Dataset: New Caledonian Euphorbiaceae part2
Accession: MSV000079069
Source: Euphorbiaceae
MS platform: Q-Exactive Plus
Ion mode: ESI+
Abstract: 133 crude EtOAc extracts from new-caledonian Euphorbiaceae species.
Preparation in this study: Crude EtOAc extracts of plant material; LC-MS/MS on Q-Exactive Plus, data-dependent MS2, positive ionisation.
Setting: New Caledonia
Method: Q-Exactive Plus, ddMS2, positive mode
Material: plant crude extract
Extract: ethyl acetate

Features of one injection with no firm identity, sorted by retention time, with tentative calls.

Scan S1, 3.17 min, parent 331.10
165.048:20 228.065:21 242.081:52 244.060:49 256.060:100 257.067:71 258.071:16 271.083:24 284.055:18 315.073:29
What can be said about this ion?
No confident formula. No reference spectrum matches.

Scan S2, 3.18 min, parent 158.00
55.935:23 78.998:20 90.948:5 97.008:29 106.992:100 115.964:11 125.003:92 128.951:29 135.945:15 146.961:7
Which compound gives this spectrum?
Reads as inorganic or metal-containing ion. Confidence 0.80.

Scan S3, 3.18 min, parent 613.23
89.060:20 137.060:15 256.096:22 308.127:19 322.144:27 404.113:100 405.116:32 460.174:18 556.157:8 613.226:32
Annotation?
Low-mass fragments fit 89.060 C4H9O2+. Often a marker: 89.060 (polyethylene glycol unit); isomers are possible. No confident formula. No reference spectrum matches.

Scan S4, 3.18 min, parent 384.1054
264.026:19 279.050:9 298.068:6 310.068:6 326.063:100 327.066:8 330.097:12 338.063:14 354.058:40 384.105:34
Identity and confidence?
No confident formula. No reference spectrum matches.

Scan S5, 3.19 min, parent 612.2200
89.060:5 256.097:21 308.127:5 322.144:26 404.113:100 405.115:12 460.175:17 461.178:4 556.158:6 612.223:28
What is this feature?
Low-mass fragments fit 89.060 C4H9O2+. No confident formula. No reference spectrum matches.

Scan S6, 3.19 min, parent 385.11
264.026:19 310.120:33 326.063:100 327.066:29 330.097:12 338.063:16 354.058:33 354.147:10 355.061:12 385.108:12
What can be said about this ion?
Best ion formula, uncertain: C18H19NNaO7+. The selected precursor is its M+1 isotope peak. Confidence 0.60.

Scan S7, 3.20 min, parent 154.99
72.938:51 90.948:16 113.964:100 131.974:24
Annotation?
Reads as inorganic or metal-containing ion. Confidence 0.80.

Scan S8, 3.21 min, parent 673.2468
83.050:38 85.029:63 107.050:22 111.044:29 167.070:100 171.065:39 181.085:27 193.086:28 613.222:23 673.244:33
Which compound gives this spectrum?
Low-mass fragments fit 111.044 C6H7O2+, 107.050 C7H7O+, 85.029 C4H5O2+, 83.050 C5H7O+. No confident formula. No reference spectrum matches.

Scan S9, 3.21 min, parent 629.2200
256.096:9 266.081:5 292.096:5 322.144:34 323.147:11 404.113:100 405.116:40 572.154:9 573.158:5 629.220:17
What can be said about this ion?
Best ion formula, uncertain: C35H34NO10+. The selected precursor is its M+1 isotope peak. Confidence 0.76.

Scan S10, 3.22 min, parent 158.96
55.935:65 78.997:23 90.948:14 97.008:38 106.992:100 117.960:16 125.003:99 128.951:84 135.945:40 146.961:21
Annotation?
Reads as inorganic or metal-containing ion. Confidence 0.80.

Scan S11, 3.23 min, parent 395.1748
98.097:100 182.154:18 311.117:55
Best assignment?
Low-mass fragments fit 98.097 C6H12N+. No confident formula. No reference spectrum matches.

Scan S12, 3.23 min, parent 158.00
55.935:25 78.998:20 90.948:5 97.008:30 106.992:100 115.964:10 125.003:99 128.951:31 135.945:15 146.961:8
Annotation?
Reads as inorganic or metal-containing ion. Confidence 0.80.

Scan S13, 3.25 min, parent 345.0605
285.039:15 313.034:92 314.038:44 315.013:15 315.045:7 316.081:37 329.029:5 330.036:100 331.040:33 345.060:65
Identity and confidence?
No confident formula. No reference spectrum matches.

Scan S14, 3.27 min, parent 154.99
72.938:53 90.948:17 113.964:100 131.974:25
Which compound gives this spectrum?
Reads as inorganic or metal-containing ion. Confidence 0.80.

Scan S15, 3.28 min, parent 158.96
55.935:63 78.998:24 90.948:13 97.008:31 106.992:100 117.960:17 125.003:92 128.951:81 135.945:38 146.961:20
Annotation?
Reads as inorganic or metal-containing ion. Confidence 0.80.

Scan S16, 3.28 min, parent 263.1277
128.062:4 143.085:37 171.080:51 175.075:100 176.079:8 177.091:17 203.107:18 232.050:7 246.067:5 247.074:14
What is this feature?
Low-mass fragments fit 143.085 C11H11+. No confident formula. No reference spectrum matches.

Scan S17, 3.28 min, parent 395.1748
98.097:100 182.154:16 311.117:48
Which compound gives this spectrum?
Low-mass fragments fit 98.097 C6H12N+. No confident formula. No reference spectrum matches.

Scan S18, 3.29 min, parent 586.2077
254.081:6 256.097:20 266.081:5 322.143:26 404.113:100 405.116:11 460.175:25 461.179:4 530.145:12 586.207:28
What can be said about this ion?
No confident formula. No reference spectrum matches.

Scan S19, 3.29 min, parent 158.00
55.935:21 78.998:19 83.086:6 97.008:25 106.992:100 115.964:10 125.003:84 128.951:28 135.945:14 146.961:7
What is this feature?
Reads as inorganic or metal-containing ion. Confidence 0.80.

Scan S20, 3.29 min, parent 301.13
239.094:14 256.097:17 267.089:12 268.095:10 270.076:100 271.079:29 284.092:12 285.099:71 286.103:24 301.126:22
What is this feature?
No confident formula. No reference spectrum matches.

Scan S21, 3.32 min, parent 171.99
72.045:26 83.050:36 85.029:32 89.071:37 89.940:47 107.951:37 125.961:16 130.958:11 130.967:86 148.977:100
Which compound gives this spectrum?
Reads as inorganic or metal-containing ion. Confidence 0.80.

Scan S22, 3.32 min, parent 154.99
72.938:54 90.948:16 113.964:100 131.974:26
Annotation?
Reads as inorganic or metal-containing ion. Confidence 0.80.

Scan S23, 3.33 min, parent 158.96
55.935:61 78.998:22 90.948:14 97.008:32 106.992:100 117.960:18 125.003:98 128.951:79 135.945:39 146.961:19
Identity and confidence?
Reads as inorganic or metal-containing ion. Confidence 0.80.

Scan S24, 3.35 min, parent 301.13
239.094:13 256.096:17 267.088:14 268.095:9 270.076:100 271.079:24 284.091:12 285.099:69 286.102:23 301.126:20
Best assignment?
No confident formula. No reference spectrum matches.

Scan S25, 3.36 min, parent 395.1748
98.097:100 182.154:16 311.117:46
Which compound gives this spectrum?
Low-mass fragments fit 98.097 C6H12N+. No confident formula. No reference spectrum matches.

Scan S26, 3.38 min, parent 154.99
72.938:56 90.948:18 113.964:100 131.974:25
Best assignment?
Reads as inorganic or metal-containing ion. Confidence 0.80.

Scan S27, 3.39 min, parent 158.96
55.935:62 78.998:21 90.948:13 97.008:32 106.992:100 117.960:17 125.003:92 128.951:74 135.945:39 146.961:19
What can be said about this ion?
Reads as inorganic or metal-containing ion. Confidence 0.80.

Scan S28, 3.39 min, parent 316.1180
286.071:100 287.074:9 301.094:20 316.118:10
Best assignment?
No confident formula. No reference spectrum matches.

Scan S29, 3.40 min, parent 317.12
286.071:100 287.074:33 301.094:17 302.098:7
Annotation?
Best ion formula, uncertain: C17H18NO5+. The selected precursor is its M+1 isotope peak. Confidence 0.69.

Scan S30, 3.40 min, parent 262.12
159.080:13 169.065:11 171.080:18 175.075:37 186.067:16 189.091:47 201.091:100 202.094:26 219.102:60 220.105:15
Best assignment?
Likely calcium adduct ion: CaC9H22N2O4+. Confidence 0.58.

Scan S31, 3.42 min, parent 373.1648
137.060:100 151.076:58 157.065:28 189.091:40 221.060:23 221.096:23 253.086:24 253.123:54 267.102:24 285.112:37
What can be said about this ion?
No confident formula. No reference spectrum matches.

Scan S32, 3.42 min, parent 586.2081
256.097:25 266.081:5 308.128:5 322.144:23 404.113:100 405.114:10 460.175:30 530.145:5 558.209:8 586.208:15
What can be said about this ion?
No confident formula. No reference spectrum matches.

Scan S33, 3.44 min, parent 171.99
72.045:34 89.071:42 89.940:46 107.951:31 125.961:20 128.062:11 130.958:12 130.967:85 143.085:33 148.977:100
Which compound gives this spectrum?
Reads as inorganic or metal-containing ion. Confidence 0.80.

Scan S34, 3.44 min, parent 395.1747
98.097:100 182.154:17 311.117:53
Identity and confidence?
Low-mass fragments fit 98.097 C6H12N+. No confident formula. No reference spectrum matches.
